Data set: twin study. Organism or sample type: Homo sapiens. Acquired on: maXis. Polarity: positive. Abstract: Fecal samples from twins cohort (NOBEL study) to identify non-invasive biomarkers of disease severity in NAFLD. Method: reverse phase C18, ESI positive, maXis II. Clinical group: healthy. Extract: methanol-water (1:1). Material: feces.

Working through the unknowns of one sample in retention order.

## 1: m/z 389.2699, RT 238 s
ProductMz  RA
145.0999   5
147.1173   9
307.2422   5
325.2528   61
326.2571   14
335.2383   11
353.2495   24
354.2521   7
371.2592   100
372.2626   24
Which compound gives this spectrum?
Composition C24H37O4+; not identified further. A better scan would help confirm this.

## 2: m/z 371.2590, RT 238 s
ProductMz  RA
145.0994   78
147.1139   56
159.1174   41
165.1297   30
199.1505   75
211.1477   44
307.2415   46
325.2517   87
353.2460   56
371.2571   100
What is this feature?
Composition C24H35O3+; not identified further. A better scan would help confirm this.

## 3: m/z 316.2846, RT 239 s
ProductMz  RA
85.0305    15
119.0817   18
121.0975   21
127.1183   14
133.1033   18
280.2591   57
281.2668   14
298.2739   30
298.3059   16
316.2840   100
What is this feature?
Composition C18H38NO3+; not identified further.

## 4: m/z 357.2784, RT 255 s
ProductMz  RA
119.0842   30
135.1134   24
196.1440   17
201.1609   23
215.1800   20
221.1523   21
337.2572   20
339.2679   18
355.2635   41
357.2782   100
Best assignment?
Composition C24H37O2+; not identified further. Possibly formed in the source.

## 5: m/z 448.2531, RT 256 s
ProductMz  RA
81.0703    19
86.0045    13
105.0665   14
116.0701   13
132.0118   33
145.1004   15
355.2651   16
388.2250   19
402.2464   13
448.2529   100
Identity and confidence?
Precursor loses CH2O2 to 402.2464. Low-mass fragments fit 145.1004 C11H13+, 116.0701 C5H10NO2+.

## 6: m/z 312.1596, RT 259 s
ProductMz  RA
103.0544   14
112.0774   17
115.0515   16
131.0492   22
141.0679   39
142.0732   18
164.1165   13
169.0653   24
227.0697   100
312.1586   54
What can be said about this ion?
Composition C19H22NO3+; not identified further.

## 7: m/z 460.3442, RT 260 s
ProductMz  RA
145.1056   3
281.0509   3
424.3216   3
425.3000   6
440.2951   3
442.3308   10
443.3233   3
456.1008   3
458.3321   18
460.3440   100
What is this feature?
Precursor loses H2O to 442.3308, 2 H2O to 424.3216.

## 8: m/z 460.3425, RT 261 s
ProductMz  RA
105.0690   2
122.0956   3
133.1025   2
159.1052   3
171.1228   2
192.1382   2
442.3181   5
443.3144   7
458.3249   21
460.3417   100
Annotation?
Tentative composition C28H46NO4+. A better scan would help confirm this.

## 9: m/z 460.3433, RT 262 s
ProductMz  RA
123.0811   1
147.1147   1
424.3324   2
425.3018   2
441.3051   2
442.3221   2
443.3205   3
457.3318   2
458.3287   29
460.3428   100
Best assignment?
Formula candidates: C25H50NO4S+ 0.13.

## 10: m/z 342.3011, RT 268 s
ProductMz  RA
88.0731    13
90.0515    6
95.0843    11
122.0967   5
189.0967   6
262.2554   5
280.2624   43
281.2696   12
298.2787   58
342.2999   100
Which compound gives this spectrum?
Composition C20H40NO3+; not identified further. A better scan would help confirm this.

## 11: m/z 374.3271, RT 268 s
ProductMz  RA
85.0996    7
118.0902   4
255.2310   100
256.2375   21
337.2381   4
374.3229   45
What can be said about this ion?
Tentative composition C21H44NO4+. A better scan would help confirm this. (p = 0.88).
Assigned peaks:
- 374.3229 = precursor
- 255.2310 = C16H31O2+

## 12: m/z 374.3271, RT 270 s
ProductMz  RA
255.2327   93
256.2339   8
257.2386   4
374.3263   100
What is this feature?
Tentative composition C21H44NO4+. A better scan would help confirm this.

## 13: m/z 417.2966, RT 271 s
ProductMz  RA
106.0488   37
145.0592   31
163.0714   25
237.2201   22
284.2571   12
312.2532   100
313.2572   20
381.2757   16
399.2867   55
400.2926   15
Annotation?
Tentative composition C21H41N2O6+. A better scan would help confirm this. (p = 0.75).
Candidates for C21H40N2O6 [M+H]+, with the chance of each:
- CCCCCCCCCCCCCC(O)CC(=O)NCC(=O)NC(CO)C(=O)O (in silico) (0.07)
- CCCCCCCCCCCCCCC(O)C(=O)NCC(=O)NC(CO)C(=O)O (in silico) (0.04)
- something else (0.89)
Assigned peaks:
- 312.2532 = C18H34NO3+
- 284.2571 = C17H34NO2+
- 237.2201 = C16H29O+
- 163.0714 = C5H11N2O4+
- 145.0592 = C5H9N2O3+
- 106.0488 = C3H8NO3+

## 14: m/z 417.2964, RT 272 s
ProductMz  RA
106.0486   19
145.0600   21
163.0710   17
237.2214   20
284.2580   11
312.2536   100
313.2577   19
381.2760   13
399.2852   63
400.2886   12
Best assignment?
Tentative composition C21H41N2O6+. A better scan would help confirm this.

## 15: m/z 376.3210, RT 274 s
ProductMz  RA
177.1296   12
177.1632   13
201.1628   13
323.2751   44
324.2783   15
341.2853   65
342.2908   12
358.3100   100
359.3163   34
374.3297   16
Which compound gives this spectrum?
Composition C24H42NO2+; not identified further. A better scan would help confirm this.

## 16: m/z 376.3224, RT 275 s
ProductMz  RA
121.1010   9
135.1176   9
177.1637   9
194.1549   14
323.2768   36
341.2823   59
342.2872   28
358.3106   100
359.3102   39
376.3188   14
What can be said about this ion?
Composition C24H42NO2+; not identified further. A better scan would help confirm this.

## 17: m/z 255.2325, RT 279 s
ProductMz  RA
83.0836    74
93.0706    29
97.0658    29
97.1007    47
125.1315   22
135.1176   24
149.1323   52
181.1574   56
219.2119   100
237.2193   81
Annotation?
Tentative composition C16H31O2+.

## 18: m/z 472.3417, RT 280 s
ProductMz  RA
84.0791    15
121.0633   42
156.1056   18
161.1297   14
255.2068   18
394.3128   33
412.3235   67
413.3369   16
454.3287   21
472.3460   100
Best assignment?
Precursor loses H2O to 454.3287.

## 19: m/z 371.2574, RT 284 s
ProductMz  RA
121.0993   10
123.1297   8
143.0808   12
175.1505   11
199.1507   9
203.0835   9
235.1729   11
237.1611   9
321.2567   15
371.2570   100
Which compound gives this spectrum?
Tentative composition C24H35O3+.

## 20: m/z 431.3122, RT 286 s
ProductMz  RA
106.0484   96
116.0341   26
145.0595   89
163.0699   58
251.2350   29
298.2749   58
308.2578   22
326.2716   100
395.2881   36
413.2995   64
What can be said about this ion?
Tentative composition C22H43N2O6+. A better scan would help confirm this. (p = 0.80).
Assigned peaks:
- 413.2995 = C22H41N2O5+ (loss of H2O)
- 395.2881 = C22H39N2O4+ (loss of 2 H2O)
- 308.2578 = C19H34NO2+
- 251.2350 = C17H31O+
- 163.0699 = C5H11N2O4+
- 145.0595 = C5H9N2O3+
- 116.0341 = C4H6NO3+
- 106.0484 = C3H8NO3+

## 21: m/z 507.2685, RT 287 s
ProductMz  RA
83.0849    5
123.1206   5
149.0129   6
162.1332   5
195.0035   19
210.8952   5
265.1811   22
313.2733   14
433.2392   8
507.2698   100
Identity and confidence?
Tentative composition C22H45NaO9P+. The call may need more than this one scan.

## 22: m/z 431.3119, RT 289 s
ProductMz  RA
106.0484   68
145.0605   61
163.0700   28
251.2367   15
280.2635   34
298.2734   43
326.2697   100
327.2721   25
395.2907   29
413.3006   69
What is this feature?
Tentative composition C22H43N2O6+. A better scan would help confirm this. (p = 0.81).
Assigned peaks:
- 413.3006 = C22H41N2O5+ (loss of H2O)
- 298.2734 = C18H36NO2+
- 251.2367 = C17H31O+
- 163.0700 = C5H11N2O4+
- 145.0605 = C5H9N2O3+
- 106.0484 = C3H8NO3+

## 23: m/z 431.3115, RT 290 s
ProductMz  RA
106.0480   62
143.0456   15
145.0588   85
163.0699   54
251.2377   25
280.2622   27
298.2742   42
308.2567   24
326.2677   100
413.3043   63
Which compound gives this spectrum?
Tentative composition C22H43N2O6+. A better scan would help confirm this.

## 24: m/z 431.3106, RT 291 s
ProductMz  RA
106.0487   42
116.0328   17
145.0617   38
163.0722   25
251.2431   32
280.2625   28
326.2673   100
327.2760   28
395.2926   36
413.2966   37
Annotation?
Tentative composition C22H43N2O6+. A better scan would help confirm this. (p = 0.82).
Assigned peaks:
- 326.2673 = C19H36NO3+
- 280.2625 = C18H34NO+
- 116.0328 = C4H6NO3+
- 106.0487 = C3H8NO3+

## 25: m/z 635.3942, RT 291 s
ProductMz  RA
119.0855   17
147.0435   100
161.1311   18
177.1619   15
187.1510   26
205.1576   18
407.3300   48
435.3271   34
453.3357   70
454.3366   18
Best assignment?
Tentatively CC1(C)CCC2(C(=O)O)CCC3(C)C(=CCC4C5(C)CC(O)C(O)C(C)(COC(=O)C=Cc6ccc(O)cc6)C5CCC43C)C2C1 or a related isomer (C39H54O7, [M+H]+). (p = 0.50).
Candidates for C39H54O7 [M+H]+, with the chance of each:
- 3-O-Coumaroylarjunolic acid, CC1(C)CCC2(C(=O)O)CCC3(C)C(=CCC4C5(C)CC(O)C(OC(=O)C=Cc6ccc(O)cc6)C(C)(CO)C5CCC43C)C2C1 (0.07)
- 3-O-trans-p-coumaroyltormentic acid, CC1CCC2(C(=O)O)CCC3(C)C(=CCC4C5(C)CC(O)C(OC(=O)C=Cc6ccc(O)cc6)C(C)(C)C5CCC43C)C2C1(C)O (0.05)
- 3-O-Coumaroylasiatic acid, CC1CCC2(C(=O)O)CCC3(C)C(=CCC4C5(C)CC(O)C(OC(=O)C=Cc6ccc(O)cc6)C(C)(CO)C5CCC43C)C2C1C (0.04)
- CC1(C)CCC2(C(=O)O)CCC3(C)C(=CCC4C5(C)CC(O)C(O)C(C)(COC(=O)C=Cc6ccc(O)cc6)C5CCC43C)C2C1 (0.04)
- something else (0.80)
Assigned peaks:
- 453.3357 = C30H45O3+
- 407.3300 = C29H43O+
- 205.1576 = C14H21O+
- 177.1619 = C13H21+
- 161.1311 = C12H17+
- 147.0435 = C9H7O2+
- 119.0855 = C9H11+

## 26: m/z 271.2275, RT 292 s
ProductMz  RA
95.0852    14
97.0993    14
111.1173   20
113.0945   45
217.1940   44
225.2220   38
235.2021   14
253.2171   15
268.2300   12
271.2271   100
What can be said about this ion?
Precursor loses H2O to 253.2171, CH2O2 to 225.2220, 3 H2O to 217.1940. Low-mass fragments fit 95.0852 C7H11+.

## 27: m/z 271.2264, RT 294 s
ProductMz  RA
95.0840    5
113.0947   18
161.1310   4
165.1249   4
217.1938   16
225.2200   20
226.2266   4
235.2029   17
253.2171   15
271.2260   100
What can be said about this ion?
Composition C16H31O3+; not identified further. A better scan would help confirm this. (p = 0.93).
Candidates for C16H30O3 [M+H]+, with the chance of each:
- 10-keto palmitic acid, CCCCCCC(=O)CCCCCCCCC(=O)O (0.12)
- 8-Oxohexadecanoic acid, CCCCCCCCC(=O)CCCCCCC(=O)O (0.05)
- something else (0.83)
Assigned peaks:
- 271.2260 = precursor
- 225.2200 = C15H29O+ (loss of CH2O2)
- 217.1938 = C16H25+ (loss of 3 H2O)
- 113.0947 = C7H13O+

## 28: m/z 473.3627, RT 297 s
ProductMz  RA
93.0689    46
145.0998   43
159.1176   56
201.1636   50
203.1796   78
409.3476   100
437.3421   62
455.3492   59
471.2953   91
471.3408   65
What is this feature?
Composition C30H49O4+; not identified further.

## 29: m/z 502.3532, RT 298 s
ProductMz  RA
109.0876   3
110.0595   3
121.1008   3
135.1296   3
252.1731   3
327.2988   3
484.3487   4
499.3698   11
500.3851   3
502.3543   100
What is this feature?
Low-mass fragments fit 121.1008 C9H13+, 110.0595 C6H8NO+.

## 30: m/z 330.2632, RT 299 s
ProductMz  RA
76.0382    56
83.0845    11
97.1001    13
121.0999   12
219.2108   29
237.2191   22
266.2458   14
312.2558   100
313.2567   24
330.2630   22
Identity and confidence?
Composition C18H36NO4+; not identified further. A better scan would help confirm this.

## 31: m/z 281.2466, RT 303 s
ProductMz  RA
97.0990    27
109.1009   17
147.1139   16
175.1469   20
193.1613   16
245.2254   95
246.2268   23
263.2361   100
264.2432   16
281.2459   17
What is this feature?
Composition C18H33O2+; not identified further. A better scan would help confirm this. (p = 0.97).
Assigned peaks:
- 281.2459 = precursor
- 263.2361 = C18H31O+ (loss of H2O)
- 245.2254 = C18H29+ (loss of 2 H2O)
- 109.1009 = C8H13+

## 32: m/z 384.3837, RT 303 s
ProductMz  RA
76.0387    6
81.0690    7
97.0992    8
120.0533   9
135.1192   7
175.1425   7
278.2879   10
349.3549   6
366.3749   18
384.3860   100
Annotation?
Low-mass fragments fit 81.0690 C6H9+, 76.0387 C2H6NO2+.

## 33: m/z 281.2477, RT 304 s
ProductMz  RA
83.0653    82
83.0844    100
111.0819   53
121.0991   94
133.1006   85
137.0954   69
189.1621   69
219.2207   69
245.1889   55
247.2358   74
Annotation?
Tentative composition C18H33O2+.

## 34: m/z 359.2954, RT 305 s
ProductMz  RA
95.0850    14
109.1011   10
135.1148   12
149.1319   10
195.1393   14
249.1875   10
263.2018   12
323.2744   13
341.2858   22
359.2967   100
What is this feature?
Precursor loses 2 H2O to 323.2744. Low-mass fragments fit 149.1319 C11H17+, 109.1011 C8H13+, 95.0850 C7H11+.
